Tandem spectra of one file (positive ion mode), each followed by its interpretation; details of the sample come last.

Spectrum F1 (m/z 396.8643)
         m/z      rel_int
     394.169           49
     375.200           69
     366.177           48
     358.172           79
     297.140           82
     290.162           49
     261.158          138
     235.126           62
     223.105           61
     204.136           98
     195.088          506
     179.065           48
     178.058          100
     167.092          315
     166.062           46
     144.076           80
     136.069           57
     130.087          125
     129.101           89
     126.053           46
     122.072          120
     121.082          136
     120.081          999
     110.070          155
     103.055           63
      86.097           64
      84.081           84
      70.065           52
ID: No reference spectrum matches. No confident formula. By mass alone: 167.092 C6H15O5+, 144.076 C5H10N3O2+, 130.087 C6H12NO2+, 122.072 C6H8N3+, 120.081 C8H10N+, 103.055 C8H7+, 86.097 C5H12N+, 84.081 C5H10N+, 70.065 C4H8N+. Possible markers: 120.081 (phenylalanine immonium). Retention 3.2 min.

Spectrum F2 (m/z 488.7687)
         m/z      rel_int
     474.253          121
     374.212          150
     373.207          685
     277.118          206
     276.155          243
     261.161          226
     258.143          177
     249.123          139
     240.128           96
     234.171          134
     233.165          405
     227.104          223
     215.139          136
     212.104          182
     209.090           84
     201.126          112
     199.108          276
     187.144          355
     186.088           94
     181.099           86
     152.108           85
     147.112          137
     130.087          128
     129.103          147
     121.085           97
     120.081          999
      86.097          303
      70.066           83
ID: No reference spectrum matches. No confident formula. By mass alone: 130.087 C6H12NO2+, 129.103 C6H13N2O+, 120.081 C8H10N+, 86.097 C5H12N+, 70.066 C4H8N+. Possible markers: 120.081 (phenylalanine immonium), 86.097 (leucine or isoleucine immonium). Retention 3.3 min.

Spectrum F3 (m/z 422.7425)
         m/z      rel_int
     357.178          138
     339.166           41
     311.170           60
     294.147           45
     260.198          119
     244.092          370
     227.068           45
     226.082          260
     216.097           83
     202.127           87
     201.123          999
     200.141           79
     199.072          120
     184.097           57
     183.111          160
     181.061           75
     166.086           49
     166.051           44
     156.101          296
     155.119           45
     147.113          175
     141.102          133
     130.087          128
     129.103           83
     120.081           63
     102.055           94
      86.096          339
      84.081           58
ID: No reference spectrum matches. No confident formula. By mass alone: 147.113 C6H15N2O2+, 141.102 C7H13N2O+, 130.087 C6H12NO2+, 129.103 C6H13N2O+, 120.081 C8H10N+, 102.055 C4H8NO2+, 86.096 C5H12N+, 84.081 C5H10N+. Possible markers: 86.096 (leucine or isoleucine immonium). Retention 3.3 min.

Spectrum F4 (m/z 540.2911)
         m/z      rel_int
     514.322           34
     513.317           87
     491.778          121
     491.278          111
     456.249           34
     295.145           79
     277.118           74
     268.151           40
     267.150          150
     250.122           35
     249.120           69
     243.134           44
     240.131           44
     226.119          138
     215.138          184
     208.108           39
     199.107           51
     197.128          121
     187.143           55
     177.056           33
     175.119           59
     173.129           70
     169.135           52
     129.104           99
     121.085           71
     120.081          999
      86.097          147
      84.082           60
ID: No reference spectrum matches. No confident formula. By mass alone: 173.129 C8H17N2O2+, 120.081 C8H10N+, 86.097 C5H12N+. Possible markers: 120.081 (phenylalanine immonium). Retention 3.3 min.

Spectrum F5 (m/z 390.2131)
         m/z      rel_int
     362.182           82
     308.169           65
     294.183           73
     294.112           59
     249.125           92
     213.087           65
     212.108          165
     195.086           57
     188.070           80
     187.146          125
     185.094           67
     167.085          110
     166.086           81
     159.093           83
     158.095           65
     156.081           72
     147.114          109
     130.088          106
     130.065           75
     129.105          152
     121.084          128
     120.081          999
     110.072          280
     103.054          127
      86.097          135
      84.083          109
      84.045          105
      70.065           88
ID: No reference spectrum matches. No confident formula. By mass alone: 156.081 C11H10N+, 147.114 C6H15N2O2+, 130.065 C9H8N+, 120.081 C8H10N+, 110.072 C5H8N3+, 103.054 C8H7+, 86.097 C5H12N+, 70.065 C4H8N+. Possible markers: 120.081 (phenylalanine immonium), 110.072 (histidine immonium). Retention 3.3 min.

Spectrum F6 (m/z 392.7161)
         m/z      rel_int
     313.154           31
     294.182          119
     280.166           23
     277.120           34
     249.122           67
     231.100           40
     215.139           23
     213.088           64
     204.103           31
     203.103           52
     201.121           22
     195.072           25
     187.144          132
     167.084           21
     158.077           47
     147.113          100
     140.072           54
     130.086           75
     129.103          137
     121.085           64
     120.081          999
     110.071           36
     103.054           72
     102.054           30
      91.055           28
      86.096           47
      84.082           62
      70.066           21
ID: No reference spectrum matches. No confident formula. By mass alone: 147.113 C6H15N2O2+, 129.103 C6H13N2O+, 120.081 C8H10N+. Possible markers: 120.081 (phenylalanine immonium). Retention 3.3 min.

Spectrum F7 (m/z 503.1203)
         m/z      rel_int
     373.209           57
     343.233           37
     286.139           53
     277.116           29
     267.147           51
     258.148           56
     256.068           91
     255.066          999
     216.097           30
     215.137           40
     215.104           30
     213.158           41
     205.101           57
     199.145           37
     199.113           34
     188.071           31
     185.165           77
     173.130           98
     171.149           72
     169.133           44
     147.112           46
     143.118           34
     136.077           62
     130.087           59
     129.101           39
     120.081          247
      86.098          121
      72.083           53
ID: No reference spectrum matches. No confident formula. By mass alone: 171.149 C9H19N2O+, 130.087 C6H12NO2+, 120.081 C8H10N+. Possible markers: 120.081 (phenylalanine immonium). Retention 3.4 min.

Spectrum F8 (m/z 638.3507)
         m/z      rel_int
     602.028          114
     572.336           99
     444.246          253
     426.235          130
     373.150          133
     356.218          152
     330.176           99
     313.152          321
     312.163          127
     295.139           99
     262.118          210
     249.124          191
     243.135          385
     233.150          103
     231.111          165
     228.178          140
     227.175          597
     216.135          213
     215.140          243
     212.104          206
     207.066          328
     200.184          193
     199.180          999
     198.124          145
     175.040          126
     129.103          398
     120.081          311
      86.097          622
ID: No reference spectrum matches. No confident formula. By mass alone: 129.103 C6H13N2O+, 120.081 C8H10N+, 86.097 C5H12N+. Possible markers: 120.081 (phenylalanine immonium), 86.097 (leucine or isoleucine immonium). Retention 3.4 min.

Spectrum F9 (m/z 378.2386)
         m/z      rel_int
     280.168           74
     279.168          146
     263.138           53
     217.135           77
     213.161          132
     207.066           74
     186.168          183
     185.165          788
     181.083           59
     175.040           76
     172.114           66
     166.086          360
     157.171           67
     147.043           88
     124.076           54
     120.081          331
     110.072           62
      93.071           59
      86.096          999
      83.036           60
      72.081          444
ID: [M+H]+ of C20H31N3O4; a weak lead is Val-Ile-Phe, CCC(C)C(NC(=O)C(N)C(C)C)C(=O)NC(Cc1ccccc1)C(=O)O or something close to it. Retention 3.4 min.
Annotated peaks: 72.081 C4H10N+; 86.096 C5H12N+; 110.072 C5H8N3+; 120.081 C8H10N+; 124.076 C7H10NO+; 157.171 C9H21N2+; 166.086 C9H12NO2+; 185.165 C10H21N2O+ (loss of C10H11NO3); 207.066 C11H11O4+ (loss of C9H21N3); 213.161 C11H21N2O2+ (loss of C9H11NO2)
Candidates for C20H31N3O4 [M+H]+, with the chance of each: Val-Leu-Phe, CC(C)CC(NC(=O)C(N)C(C)C)C(=O)NC(Cc1ccccc1)C(=O)O (0.19); Val-Ile-Phe, CCC(C)C(NC(=O)C(N)C(C)C)C(=O)NC(Cc1ccccc1)C(=O)O (0.08); something else (0.73)

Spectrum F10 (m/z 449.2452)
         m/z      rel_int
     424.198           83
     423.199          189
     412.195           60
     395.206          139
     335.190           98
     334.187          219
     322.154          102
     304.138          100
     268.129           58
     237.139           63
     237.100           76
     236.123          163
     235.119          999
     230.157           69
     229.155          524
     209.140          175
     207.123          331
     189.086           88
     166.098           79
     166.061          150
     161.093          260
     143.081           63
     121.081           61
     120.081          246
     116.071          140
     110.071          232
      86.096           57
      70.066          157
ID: Reads as magnesium adduct ion (MgC17H37N4O8+). Retention 3.5 min.

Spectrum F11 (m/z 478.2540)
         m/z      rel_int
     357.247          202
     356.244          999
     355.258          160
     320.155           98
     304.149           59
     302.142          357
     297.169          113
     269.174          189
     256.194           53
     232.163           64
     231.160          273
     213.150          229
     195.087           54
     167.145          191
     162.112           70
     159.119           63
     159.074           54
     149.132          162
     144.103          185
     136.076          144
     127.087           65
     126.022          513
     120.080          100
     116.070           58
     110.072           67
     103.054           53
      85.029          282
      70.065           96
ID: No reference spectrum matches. No confident formula. By mass alone: 162.112 C7H16NO3+, 136.076 C8H10NO+, 127.087 C6H11N2O+, 110.072 C5H8N3+, 103.054 C8H7+, 85.029 C4H5O2+, 70.065 C4H8N+. Retention 3.6 min.

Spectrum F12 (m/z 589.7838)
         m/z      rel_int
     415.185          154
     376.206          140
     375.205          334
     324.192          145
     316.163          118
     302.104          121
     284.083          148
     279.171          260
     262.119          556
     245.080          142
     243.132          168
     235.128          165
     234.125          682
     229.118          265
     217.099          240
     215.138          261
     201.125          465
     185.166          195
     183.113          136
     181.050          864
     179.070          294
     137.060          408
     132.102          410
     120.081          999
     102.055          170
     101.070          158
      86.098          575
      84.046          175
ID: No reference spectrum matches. No confident formula. By mass alone: 132.102 C6H14NO2+, 120.081 C8H10N+, 102.055 C4H8NO2+. Possible markers: 120.081 (phenylalanine immonium). Retention 3.6 min.

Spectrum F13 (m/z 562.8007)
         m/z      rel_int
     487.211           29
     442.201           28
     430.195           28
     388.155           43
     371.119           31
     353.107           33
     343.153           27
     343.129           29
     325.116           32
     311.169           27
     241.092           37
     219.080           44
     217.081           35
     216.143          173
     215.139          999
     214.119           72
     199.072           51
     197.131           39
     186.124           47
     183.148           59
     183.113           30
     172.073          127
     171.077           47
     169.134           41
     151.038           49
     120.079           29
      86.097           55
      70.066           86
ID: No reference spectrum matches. No confident formula. By mass alone: 86.097 C5H12N+, 70.066 C4H8N+. Retention 3.7 min.

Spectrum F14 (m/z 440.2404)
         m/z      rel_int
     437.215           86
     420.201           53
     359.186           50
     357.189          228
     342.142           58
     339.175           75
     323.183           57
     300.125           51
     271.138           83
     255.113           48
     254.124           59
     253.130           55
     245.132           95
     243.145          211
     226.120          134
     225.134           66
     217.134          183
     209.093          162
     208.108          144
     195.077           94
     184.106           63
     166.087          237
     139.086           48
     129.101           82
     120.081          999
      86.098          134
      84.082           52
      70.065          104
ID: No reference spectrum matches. No confident formula. By mass alone: 120.081 C8H10N+, 70.065 C4H8N+. Possible markers: 120.081 (phenylalanine immonium). Retention 3.7 min.

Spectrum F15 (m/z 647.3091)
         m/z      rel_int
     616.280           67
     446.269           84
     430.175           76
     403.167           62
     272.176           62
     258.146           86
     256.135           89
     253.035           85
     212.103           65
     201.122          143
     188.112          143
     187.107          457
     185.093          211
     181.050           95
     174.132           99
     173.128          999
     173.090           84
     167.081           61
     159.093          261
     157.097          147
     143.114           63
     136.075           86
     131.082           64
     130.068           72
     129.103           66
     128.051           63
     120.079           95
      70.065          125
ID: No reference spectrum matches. No confident formula. By mass alone: 167.081 C8H11N2O2+, 131.082 C5H11N2O2+, 70.065 C4H8N+. Retention 3.7 min.

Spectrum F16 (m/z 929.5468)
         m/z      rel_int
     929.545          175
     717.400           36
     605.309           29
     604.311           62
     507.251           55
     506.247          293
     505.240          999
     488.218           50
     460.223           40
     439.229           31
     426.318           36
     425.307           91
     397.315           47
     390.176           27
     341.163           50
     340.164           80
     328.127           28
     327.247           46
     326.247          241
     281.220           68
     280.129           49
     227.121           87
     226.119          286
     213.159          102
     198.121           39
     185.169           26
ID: C45H73N10O11+; most likely C45H72N10O11 as [M+H]+. No structure assigned. Retention 3.8 min.
Annotated peaks: 226.119 C10H16N3O3+; 280.129 C13H18N3O4+; 327.247 C10H31N8O4+; 340.164 C15H18N9O+; 929.545 C45H73N10O11+ (precursor)

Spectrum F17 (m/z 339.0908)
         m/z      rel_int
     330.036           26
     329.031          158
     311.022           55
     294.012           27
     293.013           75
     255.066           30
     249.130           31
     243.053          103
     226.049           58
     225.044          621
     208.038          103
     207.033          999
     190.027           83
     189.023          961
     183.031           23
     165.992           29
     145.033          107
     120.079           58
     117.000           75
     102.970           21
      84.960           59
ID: Likely siloxane background ion. Retention 3.9 min.

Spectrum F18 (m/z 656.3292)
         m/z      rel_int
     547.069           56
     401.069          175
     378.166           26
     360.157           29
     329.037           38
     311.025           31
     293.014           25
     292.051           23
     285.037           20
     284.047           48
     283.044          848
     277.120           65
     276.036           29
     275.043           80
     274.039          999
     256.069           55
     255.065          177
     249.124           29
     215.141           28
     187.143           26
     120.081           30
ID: Ion formula probably C33H46N5O9+. This scan alone may not settle the call. Retention 3.9 min.

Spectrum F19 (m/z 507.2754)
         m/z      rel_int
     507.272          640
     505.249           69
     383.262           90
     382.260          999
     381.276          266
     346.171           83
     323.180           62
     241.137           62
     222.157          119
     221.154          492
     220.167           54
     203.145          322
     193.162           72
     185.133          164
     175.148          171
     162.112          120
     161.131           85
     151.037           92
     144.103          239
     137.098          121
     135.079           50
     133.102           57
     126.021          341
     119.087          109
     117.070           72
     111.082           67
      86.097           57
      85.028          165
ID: Ion formula probably C23H43N2O8S+. Retention 3.9 min.
Annotated peaks: 85.028 C4H5O2+; 86.097 C5H12N+; 117.070 C9H9+; 133.102 C10H13+; 144.103 C7H14NO2+; 162.112 C7H16NO3+; 175.148 C13H19+; 185.133 C14H17+; 221.154 C14H21O2+; 241.137 C12H21N2OS+; 381.276 C21H37N2O4+ (loss of C2H6O4S); 382.260 C21H36NO5+ (loss of C2H7NO3S); 507.272 C23H43N2O8S+ (precursor)

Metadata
Organism or sample type: Acinonyx jubatus
Instrument: maXis
Sample metadata: material: feces; health: healthy
Study: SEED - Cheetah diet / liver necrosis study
Tags: cheetah, liver, diet, food, fecal
Accession: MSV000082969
